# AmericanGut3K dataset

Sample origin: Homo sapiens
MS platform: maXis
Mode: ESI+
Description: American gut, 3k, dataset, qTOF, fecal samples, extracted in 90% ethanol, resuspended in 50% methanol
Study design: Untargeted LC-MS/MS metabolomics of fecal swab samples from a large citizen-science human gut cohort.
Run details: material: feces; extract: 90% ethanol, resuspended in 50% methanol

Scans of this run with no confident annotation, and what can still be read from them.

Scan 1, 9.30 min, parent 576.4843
175.132,0.016
199.168,0.050 <C12H23O2+>
200.172,0.012
227.201,1.000 <C14H27O2+>
228.205,0.160
229.208,0.017
255.233,0.065
256.235,0.013
559.451,0.014
576.484,0.105 <C32H66NO7+ (precursor)>
Call: Tentatively CCCCCCCCCCCC(=O)OCCOCCOCCOCCOC(=O)CCCCCCCCCCC or a related isomer (C32H62O7, [M+NH4]+). Likely class: Glycerolipids.
Structure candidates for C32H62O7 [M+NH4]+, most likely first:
- 0.66 CCCCCCCCCCCC(=O)OCCOCCOCCOCCOC(=O)CCCCCCCCCCC
- 0.34 something else

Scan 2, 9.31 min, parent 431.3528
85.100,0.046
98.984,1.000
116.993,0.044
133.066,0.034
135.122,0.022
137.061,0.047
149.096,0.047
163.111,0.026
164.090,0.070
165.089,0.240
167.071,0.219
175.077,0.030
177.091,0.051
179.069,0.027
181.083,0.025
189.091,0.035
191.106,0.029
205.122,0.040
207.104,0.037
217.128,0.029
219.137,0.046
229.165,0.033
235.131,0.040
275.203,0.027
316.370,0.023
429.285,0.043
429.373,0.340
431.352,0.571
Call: Ion formula probably C28H47O3+. This scan alone may not settle the call. Some main peaks are unassigned, so the spectrum may be mixed.

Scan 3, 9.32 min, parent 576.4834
117.092,0.024
171.139,0.016
175.132,0.022
199.169,0.044 <C12H23O2+>
200.175,0.014
227.201,1.000 <C14H27O2+>
228.204,0.138
229.208,0.012
255.231,0.073 <C16H31O2+>
256.238,0.010
283.263,0.024
291.217,0.011
559.461,0.030
576.484,0.133 <C32H66NO7+ (precursor)>
Call: Tentatively CCCCCCCCCCCC(=O)OCCOCCOCCOCCOC(=O)CCCCCCCCCCC or a related isomer (C32H62O7, [M+NH4]+).
Structure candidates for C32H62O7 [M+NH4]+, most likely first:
- 0.66 CCCCCCCCCCCC(=O)OCCOCCOCCOCCOC(=O)CCCCCCCCCCC
- 0.34 something else

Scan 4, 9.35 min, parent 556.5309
86.107,0.011
87.043,0.050 <C4H7O2+>
89.057,0.015
95.084,0.012
97.100,0.025
117.091,0.018
123.115,0.011
124.086,0.107
127.115,0.011
131.068,0.011
171.137,0.119 <C10H19O2+>
183.216,0.011
199.131,0.010
199.170,0.062 <C12H23O2+>
227.200,1.000 <C14H27O2+>
228.204,0.103
252.269,0.011
255.230,0.135 <C16H31O2+>
264.271,0.011
270.286,0.017
283.262,0.124 <C18H35O2+>
284.290,0.012
536.512,0.023
537.400,0.021
538.515,0.036
539.504,0.020
554.417,0.027
556.528,0.139 <C34H70NO4+ (precursor)>
Call: Ion formula probably C34H70NO4+.

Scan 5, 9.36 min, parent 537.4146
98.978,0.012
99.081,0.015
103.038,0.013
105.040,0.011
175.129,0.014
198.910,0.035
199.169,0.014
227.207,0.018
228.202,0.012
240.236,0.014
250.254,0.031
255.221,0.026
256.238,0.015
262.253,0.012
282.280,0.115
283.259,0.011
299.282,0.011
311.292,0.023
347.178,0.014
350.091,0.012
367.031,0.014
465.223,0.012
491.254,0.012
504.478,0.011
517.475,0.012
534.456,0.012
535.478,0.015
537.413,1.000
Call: Ion formula probably C30H58NaO6+. Another ion of the same compound would help confirm this.

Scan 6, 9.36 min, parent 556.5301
81.070,0.023
89.062,0.038
114.090,0.023
124.087,0.115
135.112,0.030
151.144,0.026
171.137,0.093 <C10H19O2+>
227.201,1.000 <C14H27O2+>
228.199,0.076
252.267,0.077 <C17H34N+>
255.236,0.098
268.255,0.040
270.279,0.120 <C17H36NO+>
283.268,0.082
288.283,0.024
289.303,0.025
296.265,0.023
298.320,0.023
420.398,0.024
503.423,0.023
510.401,0.023
520.524,0.047
538.527,0.107
539.522,0.101
539.604,0.023
554.403,0.023
554.439,0.044
556.530,0.344 <C34H70NO4+ (precursor)>
Call: C34H70NO4+; most likely C34H69NO4 as [M+H]+. No structure assigned. This scan alone may not settle the call.

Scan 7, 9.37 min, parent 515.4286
84.042,0.023
98.985,0.082
149.135,0.019
151.148,0.016
173.155,0.028
183.174,0.025
199.166,0.019
205.104,0.017
227.163,0.022
227.201,1.000 <C14H27O2+>
228.207,0.135
247.119,0.014
255.235,0.040
267.187,0.024
271.258,0.019
311.307,0.013
319.336,0.013
367.310,0.022
467.357,0.020
470.201,0.021
471.325,0.013
513.350,0.059
513.478,0.013
Call: Ion formula probably C30H59O6+. This scan alone may not settle the call.

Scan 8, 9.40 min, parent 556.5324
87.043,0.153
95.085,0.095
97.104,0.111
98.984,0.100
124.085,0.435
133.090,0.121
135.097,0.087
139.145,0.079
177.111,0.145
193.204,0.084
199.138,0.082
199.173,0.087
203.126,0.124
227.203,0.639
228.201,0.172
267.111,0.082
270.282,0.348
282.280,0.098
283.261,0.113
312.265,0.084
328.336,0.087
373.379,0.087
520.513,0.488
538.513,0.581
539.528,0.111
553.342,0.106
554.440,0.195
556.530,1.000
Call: Composition C34H70NO4+; not identified further. This scan alone may not settle the call.

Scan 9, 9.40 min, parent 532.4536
81.031,0.051
101.070,0.074
137.095,0.054 <C9H13O+>
137.132,0.060 <C10H17+>
167.056,0.051 <C5H11O6+>
175.136,0.069
179.182,0.036
187.108,0.038
198.909,0.182
199.176,0.058
200.164,0.045 <C11H22NO2+>
203.122,0.042
211.208,0.040
227.201,1.000 <C14H27O2+>
228.203,0.174
255.232,0.118 <C16H31O2+>
283.265,0.042
284.262,0.060
408.226,0.031
424.807,0.044
430.341,0.058
430.384,0.327
431.401,0.058
489.814,0.036
513.975,0.060
530.355,0.067
530.399,0.034
530.473,0.047
Call: Ion formula probably C30H62NO6+. This scan alone may not settle the call.

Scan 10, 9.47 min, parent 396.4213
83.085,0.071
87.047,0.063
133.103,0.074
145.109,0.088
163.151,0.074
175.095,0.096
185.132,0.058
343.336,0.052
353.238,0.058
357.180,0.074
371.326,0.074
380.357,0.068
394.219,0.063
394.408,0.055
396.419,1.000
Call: Ion formula probably C26H54NO+. This scan alone may not settle the call.

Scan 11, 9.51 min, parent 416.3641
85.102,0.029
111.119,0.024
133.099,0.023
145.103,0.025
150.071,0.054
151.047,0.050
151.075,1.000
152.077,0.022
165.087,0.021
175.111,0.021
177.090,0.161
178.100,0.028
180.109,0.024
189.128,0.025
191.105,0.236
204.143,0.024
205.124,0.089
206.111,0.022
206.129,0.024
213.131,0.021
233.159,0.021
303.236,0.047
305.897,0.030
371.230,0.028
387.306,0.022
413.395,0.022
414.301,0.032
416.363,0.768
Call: Candidate ion formulas, none certain: C24H51NO2P+ (score 0.09, explains 48%). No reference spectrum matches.

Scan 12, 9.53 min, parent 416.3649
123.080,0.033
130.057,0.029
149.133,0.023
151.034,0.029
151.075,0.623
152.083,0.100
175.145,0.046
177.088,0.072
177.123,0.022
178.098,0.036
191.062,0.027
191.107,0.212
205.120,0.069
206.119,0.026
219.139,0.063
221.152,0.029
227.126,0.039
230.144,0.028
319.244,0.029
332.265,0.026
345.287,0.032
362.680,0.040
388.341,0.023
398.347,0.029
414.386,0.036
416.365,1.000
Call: Candidate ion formulas, none certain: C24H51NO2P+ (score 0.10, explains 52%). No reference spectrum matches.

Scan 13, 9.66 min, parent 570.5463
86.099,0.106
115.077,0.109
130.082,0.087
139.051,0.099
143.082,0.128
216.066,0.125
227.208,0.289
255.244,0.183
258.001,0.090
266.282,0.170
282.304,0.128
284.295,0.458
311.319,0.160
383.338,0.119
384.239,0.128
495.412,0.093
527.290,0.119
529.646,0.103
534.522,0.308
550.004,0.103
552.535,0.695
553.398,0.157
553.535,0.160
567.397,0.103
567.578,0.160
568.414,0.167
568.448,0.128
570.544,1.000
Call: C35H72NO4+; most likely C35H71NO4 as [M+H]+. No structure assigned.

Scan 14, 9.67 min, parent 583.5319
81.069,0.037
111.119,0.038
121.097,0.038
135.119,0.045
149.101,0.038
149.135,0.041
150.135,0.047
153.126,0.059 <C10H17O+>
165.164,0.038
181.162,0.040
197.152,0.041
227.197,0.083
247.243,0.130 <C18H31+>
253.251,0.041 <C17H33O+>
265.251,0.384 <C18H33O+>
266.253,0.051
283.263,1.000 <C18H35O2+>
284.260,0.285
299.257,0.351 <C18H35O3+>
357.211,0.038
447.427,0.052
530.500,0.097
547.511,0.115 <C36H67O3+>
580.406,0.040
580.568,0.051
581.297,0.084
581.435,0.053
581.528,0.040
Call: Composition C36H71O5+; not identified further. This scan alone may not settle the call.
Structure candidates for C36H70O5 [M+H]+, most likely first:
- 0.18 12-(12-hydroxyoctadecanoyloxy)octadecanoic acid, CCCCCCC(O)CCCCCCCCCCC(=O)OC(CCCCCC)CCCCCCCCCCC(=O)O
- 0.07 12-(7-hydroxyoctadecanoyloxy)octadecanoic acid, CCCCCCCCCCCC(O)CCCCCC(=O)OC(CCCCCC)CCCCCCCCCCC(=O)O
- 0.04 2-(2-hexadecanoyloxyethoxy)ethyl hexadecanoate, CCCCCCCCCCCCCCCC(=O)OCCOCCOC(=O)CCCCCCCCCCCCCCC
- 0.03 4-(12-hydroxyoctadecanoyloxy)octadecanoic acid, CCCCCCCCCCCCCCC(CCC(=O)O)OC(=O)CCCCCCCCCCC(O)CCCCCC
- 0.68 something else

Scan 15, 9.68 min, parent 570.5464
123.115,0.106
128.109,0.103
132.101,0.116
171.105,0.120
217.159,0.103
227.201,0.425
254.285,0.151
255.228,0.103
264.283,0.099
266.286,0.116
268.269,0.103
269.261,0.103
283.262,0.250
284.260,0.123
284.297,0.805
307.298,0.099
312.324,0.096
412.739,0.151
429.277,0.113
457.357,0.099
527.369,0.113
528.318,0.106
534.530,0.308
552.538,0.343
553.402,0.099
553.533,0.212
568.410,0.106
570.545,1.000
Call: Ion formula probably C35H72NO4+. This scan alone may not settle the call.
